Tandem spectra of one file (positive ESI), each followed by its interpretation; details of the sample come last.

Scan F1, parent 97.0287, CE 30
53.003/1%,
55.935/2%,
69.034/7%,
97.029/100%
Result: Ion C5H5O2+, likely [M+H]+ of C5H4O2; structure open. RT = 634 s.
Peak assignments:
  53.003 C3HO+
  69.034 C4H5O+
  97.029 C5H5O2+ precursor
Chance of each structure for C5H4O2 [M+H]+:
  0.37 Furfural, O=Cc1ccco1
  0.03 2-methyl-3-oxocyclopropene-1-carbaldehyde, Cc1c(C=O)c1=O
  0.60 something else

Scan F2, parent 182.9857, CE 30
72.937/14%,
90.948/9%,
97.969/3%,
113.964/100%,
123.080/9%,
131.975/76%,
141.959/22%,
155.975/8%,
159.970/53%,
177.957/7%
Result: Likely inorganic or metal-containing ion. RT = 634 s

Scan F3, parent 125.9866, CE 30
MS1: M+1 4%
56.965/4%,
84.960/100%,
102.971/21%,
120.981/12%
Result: Reads as calcium adduct ion (CaC3H4NO2+). RT = 635 s

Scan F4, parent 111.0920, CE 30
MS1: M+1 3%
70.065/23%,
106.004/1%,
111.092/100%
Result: Ion formula C6H11N2+; adduct and structure open. This scan alone may not settle the call. RT = 635 s.
Peak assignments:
  70.065 C4H8N+
  111.092 C6H11N2+ precursor

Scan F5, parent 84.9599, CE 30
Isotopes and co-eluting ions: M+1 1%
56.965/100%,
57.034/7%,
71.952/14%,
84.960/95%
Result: Likely inorganic or metal-containing ion. RT = 634 s

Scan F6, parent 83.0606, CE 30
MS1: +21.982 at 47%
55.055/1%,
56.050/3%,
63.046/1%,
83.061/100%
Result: Ion C4H7N2+, likely [M+H]+ of C4H6N2; structure open. RT = 634 s.
Peak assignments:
  56.050 C3H6N+
  83.061 C4H7N2+ precursor
Chance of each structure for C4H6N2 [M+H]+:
  0.33 Fomepizole, Cc1cn[nH]c1
  0.05 1-Methylimidazole, Cn1ccnc1
  0.05 4-methylimidazole, Cc1cnc[nH]1
  0.57 something else

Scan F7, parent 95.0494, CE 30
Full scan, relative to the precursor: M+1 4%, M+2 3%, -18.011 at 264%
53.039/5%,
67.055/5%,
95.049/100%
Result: Ion C6H7O+, likely [M+H]+ of C6H6O; structure open. RT = 634 s.
Peak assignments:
  53.039 C4H5+
  67.055 C5H7+
  95.049 C6H7O+ precursor
Chance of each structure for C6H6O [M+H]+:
  0.41 Phenol, Oc1ccccc1
  0.04 bicyclo[2.2.0]hex-5-en-2-one, O=C1CC2C=CC12
  0.55 something else

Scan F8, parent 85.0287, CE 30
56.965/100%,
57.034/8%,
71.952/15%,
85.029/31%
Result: Ion formula C4H5O2+; adduct and structure open. This scan alone may not settle the call. The spectrum may be mixed. RT = 634 s

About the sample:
Source: Homo sapiens
Mass spectrometer: Thermo Q Exactive Plus Orbitrap
Study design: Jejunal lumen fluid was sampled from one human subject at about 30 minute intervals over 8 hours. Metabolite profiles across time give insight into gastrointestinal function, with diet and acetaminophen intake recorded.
Sample metadata: method: HILIC, positive mode; material: jejunum lumen supernatant; time: time point 11; factor: Time point 11
Data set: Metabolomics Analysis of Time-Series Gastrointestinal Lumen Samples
